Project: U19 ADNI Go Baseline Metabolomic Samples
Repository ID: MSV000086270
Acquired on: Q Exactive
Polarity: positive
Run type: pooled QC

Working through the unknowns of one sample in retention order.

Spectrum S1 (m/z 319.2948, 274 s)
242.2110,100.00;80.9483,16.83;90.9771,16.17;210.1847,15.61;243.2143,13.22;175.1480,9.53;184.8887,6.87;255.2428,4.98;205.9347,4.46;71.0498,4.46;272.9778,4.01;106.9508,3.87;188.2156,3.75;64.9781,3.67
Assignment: Formula candidates: C17H39N2O3+, score 0.14. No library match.

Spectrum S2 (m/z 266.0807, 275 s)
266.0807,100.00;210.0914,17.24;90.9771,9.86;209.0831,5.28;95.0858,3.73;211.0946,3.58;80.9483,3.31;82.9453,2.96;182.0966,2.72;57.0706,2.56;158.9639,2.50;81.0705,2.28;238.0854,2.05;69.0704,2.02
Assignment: Losses from the precursor: CO to 238.0854. Ion formula probably C16H12NO3+.

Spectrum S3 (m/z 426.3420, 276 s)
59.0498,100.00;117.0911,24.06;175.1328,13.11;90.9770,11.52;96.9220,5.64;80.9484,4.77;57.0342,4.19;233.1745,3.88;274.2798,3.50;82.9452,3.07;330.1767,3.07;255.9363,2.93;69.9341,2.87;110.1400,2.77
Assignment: No formula scored well. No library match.

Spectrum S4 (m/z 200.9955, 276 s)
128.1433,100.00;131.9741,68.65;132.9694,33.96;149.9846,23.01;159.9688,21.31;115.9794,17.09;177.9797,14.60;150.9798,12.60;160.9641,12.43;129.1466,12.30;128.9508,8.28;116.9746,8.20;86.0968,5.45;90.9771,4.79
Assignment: Likely inorganic or metal-containing ion.

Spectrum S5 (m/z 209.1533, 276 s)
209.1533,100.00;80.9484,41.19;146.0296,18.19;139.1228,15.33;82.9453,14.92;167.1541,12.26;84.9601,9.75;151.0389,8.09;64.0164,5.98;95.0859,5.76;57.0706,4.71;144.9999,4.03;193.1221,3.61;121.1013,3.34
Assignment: Ion formula C13H21O2+; adduct and structure open. This scan alone may not settle the call. Some main peaks are unassigned, so the spectrum may be mixed.

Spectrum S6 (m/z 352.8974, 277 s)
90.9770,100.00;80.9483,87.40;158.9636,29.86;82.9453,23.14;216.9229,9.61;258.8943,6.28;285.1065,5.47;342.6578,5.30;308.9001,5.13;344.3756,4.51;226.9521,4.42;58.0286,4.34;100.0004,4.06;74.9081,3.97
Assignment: Likely inorganic or metal-containing ion.

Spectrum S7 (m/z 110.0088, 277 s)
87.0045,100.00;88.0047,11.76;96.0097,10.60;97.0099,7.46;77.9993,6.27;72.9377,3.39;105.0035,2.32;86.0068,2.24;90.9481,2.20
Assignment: Probably not a sample metabolite as such: magnesium adduct ion, MgC3H4NO2+.

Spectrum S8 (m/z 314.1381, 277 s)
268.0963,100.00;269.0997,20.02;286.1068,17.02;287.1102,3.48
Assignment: Losses from the precursor: C2H4 to 286.1068, C2H6O to 268.0963. [M+H]+ of C18H19NO4, probably Coumarin 314, CCOC(=O)c1cc2cc3c4c(c2oc1=O)CCCN4CCC3. Class: Coumarins and derivatives.
Possible structures for C18H19NO4 [M+H]+ (probability): Coumarin 314, CCOC(=O)c1cc2cc3c4c(c2oc1=O)CCCN4CCC3: 88% | not listed: 12%

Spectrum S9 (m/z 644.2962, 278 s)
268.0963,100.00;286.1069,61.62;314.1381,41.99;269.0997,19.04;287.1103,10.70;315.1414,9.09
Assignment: [2M+NH4]+ of C18H19NO4, probably Coumarin 314, CCOC(=O)c1cc2cc3c4c(c2oc1=O)CCCN4CCC3. Class: Coumarins and derivatives. This ion alone may not settle the call.

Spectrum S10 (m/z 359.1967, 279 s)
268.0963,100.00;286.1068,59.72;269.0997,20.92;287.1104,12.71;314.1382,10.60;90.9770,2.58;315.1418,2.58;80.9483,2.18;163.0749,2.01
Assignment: Ion formula probably C20H27N2O4+. Some main peaks are unassigned, so the spectrum may be mixed.

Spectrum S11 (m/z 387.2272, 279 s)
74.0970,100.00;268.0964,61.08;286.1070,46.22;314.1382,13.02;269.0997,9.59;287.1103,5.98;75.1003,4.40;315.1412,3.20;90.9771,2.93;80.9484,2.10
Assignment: Likely formula C22H30N2O4 ([M+H]+, ion C22H31N2O4+).

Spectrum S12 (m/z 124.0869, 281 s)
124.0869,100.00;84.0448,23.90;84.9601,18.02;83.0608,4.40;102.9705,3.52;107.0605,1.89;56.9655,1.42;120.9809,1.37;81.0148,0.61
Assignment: Ion formula probably C6H10N3+. The call may need more than this one scan.

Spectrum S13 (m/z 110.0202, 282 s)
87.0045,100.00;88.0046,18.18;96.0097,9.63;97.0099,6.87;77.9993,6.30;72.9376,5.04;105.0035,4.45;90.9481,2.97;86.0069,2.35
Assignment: Probably not a sample metabolite as such: magnesium adduct ion, MgC2H4N3O+. This scan alone may not settle the call.

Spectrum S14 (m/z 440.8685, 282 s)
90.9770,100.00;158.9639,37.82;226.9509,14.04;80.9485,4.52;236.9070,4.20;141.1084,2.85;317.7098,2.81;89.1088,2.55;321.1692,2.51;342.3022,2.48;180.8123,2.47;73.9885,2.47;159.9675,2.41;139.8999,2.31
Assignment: Likely inorganic or metal-containing ion.

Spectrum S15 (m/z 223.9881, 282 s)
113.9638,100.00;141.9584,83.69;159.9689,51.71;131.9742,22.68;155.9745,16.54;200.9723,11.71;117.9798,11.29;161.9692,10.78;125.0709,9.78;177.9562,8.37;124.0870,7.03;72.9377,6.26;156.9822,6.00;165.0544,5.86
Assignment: Likely inorganic or metal-containing ion.

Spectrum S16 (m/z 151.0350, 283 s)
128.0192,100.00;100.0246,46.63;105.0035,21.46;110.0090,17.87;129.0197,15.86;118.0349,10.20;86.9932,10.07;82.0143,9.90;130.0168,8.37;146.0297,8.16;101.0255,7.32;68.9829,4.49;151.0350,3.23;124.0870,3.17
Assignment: Probably not a sample metabolite as such: magnesium adduct ion, MgC5H7N2O2+.

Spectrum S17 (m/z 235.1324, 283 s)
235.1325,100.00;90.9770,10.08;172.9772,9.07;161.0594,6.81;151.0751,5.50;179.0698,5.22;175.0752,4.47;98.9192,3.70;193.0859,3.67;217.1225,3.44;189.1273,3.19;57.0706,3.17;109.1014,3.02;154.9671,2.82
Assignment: Losses from the precursor: H2O to 217.1225, C3H6 to 193.0859, CH2O2 to 189.1273, C4H8 to 179.0698. Likely formula C14H18O3 ([M+H]+, ion C14H19O3+).
Possible structures for C14H18O3 [M+H]+ (probability): Stiripentol, CC(C)(C)C(O)C=Cc1ccc2c(c1)OCO2: 23% | CC(C)CC1=C(O)C2=C(CCCC2)C(=O)C1=O: 3% | not listed: 74%

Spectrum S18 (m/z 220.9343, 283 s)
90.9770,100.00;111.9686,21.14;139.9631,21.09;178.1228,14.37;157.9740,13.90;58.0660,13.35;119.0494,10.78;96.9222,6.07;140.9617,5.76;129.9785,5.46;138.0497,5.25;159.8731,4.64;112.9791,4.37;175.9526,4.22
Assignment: Likely inorganic or metal-containing ion.

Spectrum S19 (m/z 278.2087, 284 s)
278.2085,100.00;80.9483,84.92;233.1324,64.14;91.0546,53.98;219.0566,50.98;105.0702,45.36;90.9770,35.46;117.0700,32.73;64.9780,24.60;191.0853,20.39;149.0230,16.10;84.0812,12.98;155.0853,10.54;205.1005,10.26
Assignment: Ion formula C15H29NNaO2+; adduct and structure open. This ion alone may not settle the call.

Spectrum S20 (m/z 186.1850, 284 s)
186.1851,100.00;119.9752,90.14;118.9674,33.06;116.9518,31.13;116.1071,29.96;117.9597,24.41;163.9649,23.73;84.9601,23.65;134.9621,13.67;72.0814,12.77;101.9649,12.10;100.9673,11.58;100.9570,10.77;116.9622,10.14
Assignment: Likely formula C11H23NO ([M+H]+, ion C11H24NO+). Some main peaks are unassigned, so the spectrum may be mixed.

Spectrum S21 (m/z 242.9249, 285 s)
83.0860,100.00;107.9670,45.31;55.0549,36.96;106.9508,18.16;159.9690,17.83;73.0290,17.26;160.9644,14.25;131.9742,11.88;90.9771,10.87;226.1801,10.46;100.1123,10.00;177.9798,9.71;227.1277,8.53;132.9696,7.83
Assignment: Likely inorganic or metal-containing ion. This scan alone may not settle the call.

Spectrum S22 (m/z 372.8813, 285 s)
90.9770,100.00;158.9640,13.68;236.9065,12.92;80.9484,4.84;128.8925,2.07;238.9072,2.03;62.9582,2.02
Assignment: Likely inorganic or metal-containing ion.

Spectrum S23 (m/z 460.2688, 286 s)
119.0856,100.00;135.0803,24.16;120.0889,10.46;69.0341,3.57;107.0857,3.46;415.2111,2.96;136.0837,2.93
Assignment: No formula scored well. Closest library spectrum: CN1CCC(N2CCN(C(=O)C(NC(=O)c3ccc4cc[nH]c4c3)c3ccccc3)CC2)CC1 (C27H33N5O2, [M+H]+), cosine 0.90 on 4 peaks; too weak to name it.

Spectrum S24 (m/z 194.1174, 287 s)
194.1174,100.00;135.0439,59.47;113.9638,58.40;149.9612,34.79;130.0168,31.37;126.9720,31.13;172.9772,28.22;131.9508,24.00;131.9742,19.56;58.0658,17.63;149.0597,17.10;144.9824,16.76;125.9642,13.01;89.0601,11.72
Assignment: Losses from the precursor: C2H7N to 149.0597, C3H9N to 135.0439. Ion formula C11H16NO2+; adduct and structure open. This scan alone may not settle the call. Some main peaks are unassigned, so the spectrum may be mixed.

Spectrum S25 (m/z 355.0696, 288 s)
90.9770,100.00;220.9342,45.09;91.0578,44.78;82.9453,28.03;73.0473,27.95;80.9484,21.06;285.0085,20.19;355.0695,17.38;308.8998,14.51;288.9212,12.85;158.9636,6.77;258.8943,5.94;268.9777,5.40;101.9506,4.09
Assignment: Likely inorganic or metal-containing ion.

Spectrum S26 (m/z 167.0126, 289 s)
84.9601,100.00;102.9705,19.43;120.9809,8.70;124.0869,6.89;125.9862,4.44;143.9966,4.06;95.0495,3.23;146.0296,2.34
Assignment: Likely inorganic or metal-containing ion.

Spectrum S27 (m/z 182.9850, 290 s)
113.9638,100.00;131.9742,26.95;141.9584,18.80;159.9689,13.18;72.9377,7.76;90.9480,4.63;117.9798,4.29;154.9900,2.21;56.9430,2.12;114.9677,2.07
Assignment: Likely inorganic or metal-containing ion.

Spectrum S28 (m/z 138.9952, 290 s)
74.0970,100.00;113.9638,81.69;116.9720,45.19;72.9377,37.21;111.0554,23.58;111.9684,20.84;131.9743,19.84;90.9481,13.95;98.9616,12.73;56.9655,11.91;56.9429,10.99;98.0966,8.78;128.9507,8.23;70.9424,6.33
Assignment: Likely inorganic or metal-containing ion.

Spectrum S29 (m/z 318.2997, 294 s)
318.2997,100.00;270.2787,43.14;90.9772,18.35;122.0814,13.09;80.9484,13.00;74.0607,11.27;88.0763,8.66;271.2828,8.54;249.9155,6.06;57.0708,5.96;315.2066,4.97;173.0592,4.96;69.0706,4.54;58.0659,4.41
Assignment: [M+H]+ of C18H39NO3; a weak lead is N,N-bis(2-hydroxyethyl)tetradecan-1-amine oxide, CCCCCCCCCCCCCC[N+]([O-])(CCO)CCO or something close to it. Class: Organonitrogen compounds.
Possible structures for C18H39NO3 [M+H]+ (probability): N,N-bis(2-hydroxyethyl)tetradecan-1-amine oxide, CCCCCCCCCCCCCC[N+]([O-])(CCO)CCO: 68% | not listed: 32%
